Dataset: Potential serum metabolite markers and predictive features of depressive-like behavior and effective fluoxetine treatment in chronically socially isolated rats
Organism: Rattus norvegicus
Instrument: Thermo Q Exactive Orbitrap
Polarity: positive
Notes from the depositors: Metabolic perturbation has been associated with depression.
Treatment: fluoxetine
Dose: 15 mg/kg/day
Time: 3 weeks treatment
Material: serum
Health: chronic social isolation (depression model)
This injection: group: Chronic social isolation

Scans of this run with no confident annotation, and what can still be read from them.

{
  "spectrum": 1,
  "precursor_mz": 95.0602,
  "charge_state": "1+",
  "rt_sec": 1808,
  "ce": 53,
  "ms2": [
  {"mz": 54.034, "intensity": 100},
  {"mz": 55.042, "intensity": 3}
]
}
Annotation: Composition C5H7N2+; not identified further. Confidence 0.97.
Annotated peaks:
- 54.034 C3H4N+ (C2H3N lost)

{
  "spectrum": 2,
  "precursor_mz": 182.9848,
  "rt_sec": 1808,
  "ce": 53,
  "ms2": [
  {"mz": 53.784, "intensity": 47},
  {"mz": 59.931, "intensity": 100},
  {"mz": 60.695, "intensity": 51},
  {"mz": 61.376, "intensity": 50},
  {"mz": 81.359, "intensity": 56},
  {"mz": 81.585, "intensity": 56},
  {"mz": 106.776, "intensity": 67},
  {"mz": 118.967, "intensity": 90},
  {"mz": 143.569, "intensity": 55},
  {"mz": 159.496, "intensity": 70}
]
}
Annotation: Likely inorganic or metal-containing ion. This scan alone may not settle the call. Confidence 0.78.

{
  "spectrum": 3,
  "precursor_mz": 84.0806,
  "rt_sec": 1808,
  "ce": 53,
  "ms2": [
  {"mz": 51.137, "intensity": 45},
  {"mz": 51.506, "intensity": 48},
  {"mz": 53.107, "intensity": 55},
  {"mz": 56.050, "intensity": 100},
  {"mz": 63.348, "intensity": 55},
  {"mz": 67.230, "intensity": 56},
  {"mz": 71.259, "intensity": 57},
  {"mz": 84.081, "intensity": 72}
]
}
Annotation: Composition C5H10N+; not identified further. This scan alone may not settle the call. The spectrum may be mixed.
